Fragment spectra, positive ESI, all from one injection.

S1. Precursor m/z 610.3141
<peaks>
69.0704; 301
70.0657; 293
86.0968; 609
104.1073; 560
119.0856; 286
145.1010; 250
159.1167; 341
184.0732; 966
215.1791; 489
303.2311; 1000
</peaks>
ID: By mass alone: 159.1167 C12H15+, 145.1010 C11H13+, 119.0856 C9H11+, 104.1073 C5H14NO+, 86.0968 C5H12N+, 70.0657 C4H8N+, 69.0704 C5H9+. Commonly read as 104.1073 (choline), 70.0657 (proline immonium), though other structures fit. No formula scored well. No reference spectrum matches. Elutes at 153 s.

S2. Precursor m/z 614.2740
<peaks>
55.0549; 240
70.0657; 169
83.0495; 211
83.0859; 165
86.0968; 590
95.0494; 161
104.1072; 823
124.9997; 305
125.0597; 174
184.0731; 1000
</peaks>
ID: By mass alone: 104.1072 C5H14NO+, 95.0494 C6H7O+, 86.0968 C5H12N+, 83.0859 C6H11+, 83.0495 C5H7O+, 70.0657 C4H8N+, 55.0549 C4H7+. Commonly read as 104.1072 (choline), 70.0657 (proline immonium), though other structures fit. Candidate ion formulas, none certain: C31H45NNaO8S+ (97% of fragment height). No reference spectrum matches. Elutes at 154 s.

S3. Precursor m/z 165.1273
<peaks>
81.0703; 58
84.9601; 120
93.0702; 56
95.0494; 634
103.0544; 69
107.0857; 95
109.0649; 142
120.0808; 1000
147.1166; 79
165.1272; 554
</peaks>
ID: Neutral losses: C4H8 to 109.0649. By mass alone: 147.1166 C11H15+, 120.0808 C8H10N+, 107.0857 C8H11+, 95.0494 C6H7O+, 93.0702 C7H9+, 81.0703 C6H9+. Commonly read as 120.0808 (phenylalanine immonium), though other structures fit. No formula scored well. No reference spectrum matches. Elutes at 158 s.

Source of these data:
Species: Mus musculus
MS platform: Q Exactive Plus
Health: acute Chagas disease
Treatment: infected, benznidazole
Strain: C3H/HeJ
Material: liver
Method: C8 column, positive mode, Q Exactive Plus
Time: 17 days after infection
Study: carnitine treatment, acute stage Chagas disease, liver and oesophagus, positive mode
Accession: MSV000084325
